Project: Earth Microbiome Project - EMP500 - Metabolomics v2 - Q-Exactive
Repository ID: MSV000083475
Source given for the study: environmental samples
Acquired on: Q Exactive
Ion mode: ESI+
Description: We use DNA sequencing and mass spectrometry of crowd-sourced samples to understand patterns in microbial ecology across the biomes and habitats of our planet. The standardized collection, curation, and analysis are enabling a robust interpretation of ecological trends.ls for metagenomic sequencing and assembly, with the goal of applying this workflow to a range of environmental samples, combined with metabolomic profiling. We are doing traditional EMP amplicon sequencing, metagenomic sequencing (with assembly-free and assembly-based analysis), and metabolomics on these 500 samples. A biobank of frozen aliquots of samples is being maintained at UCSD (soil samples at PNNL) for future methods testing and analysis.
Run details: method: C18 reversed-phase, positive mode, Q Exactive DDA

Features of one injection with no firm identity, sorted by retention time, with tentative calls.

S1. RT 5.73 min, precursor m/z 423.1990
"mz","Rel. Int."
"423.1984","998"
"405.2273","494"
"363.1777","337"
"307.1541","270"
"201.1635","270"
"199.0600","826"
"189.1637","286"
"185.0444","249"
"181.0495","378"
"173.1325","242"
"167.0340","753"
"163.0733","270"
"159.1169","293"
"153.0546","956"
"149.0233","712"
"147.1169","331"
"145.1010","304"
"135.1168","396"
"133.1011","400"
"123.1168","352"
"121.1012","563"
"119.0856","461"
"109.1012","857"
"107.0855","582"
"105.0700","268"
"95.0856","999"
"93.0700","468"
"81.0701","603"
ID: Precursor loses C2H4O2 to 363.1777. Main product ions: 199.0600 C9H11O5+, 153.0546 C8H9O3+, 109.1012 C8H13+, 95.0856 C7H11+. Ion formula probably C20H32NaO8+. Estimated probability 0.53.

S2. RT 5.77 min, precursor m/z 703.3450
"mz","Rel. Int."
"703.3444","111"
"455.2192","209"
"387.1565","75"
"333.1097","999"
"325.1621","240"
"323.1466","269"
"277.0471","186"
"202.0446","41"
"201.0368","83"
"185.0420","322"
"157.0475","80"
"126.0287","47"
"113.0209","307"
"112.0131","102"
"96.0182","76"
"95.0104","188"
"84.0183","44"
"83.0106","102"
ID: Ion formula probably C39H52NaO10+. This ion alone may not settle the call. Estimated probability 0.74.

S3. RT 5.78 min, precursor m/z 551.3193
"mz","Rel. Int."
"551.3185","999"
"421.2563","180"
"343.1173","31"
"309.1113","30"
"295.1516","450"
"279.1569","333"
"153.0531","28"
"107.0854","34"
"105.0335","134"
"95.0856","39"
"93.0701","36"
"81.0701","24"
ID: Assigned ions: 421.2563 C22H38NaO6+, 295.1516 C14H24NaO5+, 279.1569 C14H24NaO4+, 105.0335 C7H5O+. Ion formula probably C28H48NaO9+. Estimated probability 0.53.

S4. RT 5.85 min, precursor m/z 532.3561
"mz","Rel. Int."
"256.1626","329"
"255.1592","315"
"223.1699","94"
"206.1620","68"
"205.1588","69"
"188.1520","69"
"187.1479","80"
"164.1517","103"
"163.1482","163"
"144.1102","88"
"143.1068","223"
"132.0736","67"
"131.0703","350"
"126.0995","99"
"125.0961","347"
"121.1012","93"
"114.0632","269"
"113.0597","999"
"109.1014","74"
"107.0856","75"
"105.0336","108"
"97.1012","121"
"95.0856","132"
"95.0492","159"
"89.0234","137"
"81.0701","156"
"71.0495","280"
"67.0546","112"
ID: By mass alone: 131.0703 C6H11O3+, 125.0961 C8H13O+, 113.0597 C6H9O2+. No formula scored well. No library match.

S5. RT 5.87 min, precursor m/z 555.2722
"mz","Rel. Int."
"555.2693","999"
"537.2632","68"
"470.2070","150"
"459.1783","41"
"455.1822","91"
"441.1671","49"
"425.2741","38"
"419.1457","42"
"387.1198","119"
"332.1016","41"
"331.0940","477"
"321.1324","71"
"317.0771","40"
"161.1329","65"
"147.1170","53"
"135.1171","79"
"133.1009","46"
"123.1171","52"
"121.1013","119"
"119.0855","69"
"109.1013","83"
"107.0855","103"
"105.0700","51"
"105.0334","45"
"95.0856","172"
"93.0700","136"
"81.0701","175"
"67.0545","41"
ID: Ion formula probably C28H44O9P+. This ion alone may not settle the call. Estimated probability 0.61.

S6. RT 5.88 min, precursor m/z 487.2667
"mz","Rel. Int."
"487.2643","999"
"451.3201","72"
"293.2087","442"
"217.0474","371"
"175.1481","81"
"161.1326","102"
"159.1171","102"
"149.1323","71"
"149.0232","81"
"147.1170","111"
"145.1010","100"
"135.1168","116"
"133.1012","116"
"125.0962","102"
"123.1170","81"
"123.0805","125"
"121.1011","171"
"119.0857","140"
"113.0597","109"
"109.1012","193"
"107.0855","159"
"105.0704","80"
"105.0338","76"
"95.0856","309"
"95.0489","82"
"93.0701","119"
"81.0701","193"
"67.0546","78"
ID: Assigned ions: 293.2087 C16H30NaO3+, 217.0474 C10H10NaO4+. Ion formula probably C26H40NaO7+. Estimated probability 0.68.

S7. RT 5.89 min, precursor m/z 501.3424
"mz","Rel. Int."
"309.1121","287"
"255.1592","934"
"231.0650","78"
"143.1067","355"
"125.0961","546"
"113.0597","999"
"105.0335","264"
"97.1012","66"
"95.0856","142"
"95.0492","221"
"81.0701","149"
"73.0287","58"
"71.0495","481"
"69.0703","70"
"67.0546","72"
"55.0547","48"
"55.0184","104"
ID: Assigned ions: 255.1592 C14H23O4+, 113.0597 C6H9O2+. Ion formula probably C27H49O8+. Estimated probability 0.76.
Candidates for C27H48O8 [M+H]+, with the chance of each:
  CCC1OC(=O)C(C)C(=O)C(C)C(OC(C)C)C(C)(OC(C)C)CC(C)C(=O)C(C)C(O)C1(C)O, p=14%
  other, p=86%

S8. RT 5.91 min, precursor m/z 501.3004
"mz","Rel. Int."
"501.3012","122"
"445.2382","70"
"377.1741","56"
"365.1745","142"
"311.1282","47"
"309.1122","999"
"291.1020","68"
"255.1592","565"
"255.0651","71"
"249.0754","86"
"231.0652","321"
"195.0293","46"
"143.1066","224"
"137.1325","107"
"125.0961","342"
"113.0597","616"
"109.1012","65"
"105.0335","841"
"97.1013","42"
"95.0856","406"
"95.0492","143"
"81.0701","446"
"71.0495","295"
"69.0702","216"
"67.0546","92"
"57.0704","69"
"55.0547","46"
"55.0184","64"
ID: Ion formula probably C33H41O4+. Estimated probability 0.80.

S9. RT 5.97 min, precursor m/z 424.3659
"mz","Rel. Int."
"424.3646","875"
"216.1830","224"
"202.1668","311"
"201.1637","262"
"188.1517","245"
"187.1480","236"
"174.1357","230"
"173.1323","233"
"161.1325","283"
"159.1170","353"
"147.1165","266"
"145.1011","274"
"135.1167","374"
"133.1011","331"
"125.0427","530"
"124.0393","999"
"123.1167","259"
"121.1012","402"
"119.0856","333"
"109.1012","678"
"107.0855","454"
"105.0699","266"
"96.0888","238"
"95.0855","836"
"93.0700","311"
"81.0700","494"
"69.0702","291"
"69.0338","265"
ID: By mass alone: 124.0393 C6H6NO2+, 109.1012 C8H13+, 95.0855 C7H11+. No formula scored well. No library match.

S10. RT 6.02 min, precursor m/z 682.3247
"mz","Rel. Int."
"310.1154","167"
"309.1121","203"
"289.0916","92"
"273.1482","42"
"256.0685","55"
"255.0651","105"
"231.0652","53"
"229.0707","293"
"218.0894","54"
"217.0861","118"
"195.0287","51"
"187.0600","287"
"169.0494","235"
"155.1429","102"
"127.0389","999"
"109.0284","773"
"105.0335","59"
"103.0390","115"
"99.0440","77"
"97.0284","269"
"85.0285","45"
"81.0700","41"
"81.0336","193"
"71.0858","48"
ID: By mass alone: 127.0389 C6H7O3+, 109.0284 C6H5O2+, 97.0284 C5H5O2+. No formula scored well. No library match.

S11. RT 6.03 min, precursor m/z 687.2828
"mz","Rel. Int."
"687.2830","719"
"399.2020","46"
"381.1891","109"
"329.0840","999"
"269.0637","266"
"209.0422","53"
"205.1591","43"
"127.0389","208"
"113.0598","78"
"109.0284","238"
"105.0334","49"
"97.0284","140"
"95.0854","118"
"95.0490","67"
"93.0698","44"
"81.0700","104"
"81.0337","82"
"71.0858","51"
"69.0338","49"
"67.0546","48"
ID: By mass alone: 127.0389 C6H7O3+, 109.0284 C6H5O2+, 97.0284 C5H5O2+. Formula candidates: C30H48NaO16+ (100% of fragment height). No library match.

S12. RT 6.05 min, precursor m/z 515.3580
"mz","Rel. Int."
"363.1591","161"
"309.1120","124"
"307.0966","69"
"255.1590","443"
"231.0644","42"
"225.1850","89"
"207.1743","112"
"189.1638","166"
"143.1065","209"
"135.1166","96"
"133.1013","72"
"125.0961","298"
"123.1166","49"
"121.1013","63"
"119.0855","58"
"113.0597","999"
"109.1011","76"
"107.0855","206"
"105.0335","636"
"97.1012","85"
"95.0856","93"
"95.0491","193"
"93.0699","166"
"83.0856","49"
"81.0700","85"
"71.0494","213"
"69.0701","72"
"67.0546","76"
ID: Main product ions: 255.1590 C14H23O4+, 125.0961 C8H13O+, 113.0597 C6H9O2+, 105.0335 C7H5O+. Likely formula C28H50O8 ([M+H]+, ion C28H51O8+). Estimated probability 0.73.

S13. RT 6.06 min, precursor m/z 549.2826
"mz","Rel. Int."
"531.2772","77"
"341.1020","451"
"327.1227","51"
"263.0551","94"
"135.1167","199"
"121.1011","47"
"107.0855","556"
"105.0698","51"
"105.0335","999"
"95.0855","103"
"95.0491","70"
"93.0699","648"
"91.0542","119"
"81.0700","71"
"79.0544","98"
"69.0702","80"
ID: By mass alone: 135.1167 C10H15+, 107.0855 C8H11+, 93.0699 C7H9+. Formula candidates: C31H42NaO7+ (96% of fragment height). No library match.

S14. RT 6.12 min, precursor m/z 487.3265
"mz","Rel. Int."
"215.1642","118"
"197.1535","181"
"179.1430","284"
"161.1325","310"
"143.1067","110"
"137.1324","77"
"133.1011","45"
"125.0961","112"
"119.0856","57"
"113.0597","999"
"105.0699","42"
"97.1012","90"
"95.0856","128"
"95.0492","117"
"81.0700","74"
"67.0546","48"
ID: Peaks explained: 197.1535 C12H21O2+, 179.1430 C12H19O+, 161.1325 C12H17+, 113.0597 C6H9O2+. Ion formula probably C26H47O8+. Estimated probability 0.53.

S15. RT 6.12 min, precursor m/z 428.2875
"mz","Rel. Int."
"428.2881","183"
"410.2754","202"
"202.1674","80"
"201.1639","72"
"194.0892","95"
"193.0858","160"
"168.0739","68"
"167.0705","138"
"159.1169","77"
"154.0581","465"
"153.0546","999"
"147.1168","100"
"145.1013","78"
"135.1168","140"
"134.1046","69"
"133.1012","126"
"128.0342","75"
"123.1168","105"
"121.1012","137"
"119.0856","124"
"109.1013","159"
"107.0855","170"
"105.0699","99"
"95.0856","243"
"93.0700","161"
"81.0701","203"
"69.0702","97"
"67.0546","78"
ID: Ion formula probably C27H39O4+. What was isolated is the M+1 isotope of that ion. Estimated probability 0.65.

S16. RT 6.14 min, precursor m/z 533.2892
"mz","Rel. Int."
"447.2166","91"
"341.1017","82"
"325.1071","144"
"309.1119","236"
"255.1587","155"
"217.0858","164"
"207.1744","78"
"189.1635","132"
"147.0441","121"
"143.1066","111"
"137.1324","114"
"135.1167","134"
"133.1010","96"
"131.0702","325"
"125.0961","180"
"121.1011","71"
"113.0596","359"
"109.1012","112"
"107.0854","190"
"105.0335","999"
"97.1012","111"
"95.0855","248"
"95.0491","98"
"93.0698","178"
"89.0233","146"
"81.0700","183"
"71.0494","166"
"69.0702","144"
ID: Ion formula probably C33H41O6+. This ion alone may not settle the call. Estimated probability 0.72.

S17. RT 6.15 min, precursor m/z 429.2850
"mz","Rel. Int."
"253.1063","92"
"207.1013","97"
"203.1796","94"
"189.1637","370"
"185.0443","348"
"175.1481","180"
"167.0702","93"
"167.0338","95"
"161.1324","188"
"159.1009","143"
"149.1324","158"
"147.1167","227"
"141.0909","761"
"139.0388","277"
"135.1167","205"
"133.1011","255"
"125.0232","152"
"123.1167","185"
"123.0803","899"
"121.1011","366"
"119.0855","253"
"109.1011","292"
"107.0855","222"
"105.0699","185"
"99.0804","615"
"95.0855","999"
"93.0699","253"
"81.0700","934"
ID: Main product ions: 189.1637 C14H21+, 141.0909 C8H13O2+, 123.0803 C8H11O+, 99.0804 C6H11O+, 95.0855 C7H11+, 81.0700 C6H9+. Ion formula probably C23H41O7+. Estimated probability 0.61.

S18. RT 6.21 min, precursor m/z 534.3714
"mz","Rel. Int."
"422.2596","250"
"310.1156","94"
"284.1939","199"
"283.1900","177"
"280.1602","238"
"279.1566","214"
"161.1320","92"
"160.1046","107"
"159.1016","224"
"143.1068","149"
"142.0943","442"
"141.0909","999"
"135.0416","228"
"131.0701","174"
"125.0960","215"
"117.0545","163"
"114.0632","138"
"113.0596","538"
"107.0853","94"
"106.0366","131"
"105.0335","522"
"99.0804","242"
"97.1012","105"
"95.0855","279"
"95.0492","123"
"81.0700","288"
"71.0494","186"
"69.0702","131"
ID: By mass alone: 141.0909 C8H13O2+, 113.0596 C6H9O2+, 81.0700 C6H9+. No formula scored well. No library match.

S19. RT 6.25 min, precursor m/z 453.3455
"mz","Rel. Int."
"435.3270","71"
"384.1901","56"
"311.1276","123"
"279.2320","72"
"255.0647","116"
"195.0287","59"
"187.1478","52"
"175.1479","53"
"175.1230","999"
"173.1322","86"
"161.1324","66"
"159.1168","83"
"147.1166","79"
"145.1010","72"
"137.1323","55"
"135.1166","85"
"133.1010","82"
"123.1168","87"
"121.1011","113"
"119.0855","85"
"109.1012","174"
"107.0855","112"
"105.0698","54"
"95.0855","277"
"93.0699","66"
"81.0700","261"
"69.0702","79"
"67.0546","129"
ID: By mass alone: 109.1012 C8H13+, 95.0855 C7H11+, 81.0700 C6H9+. No formula scored well. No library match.
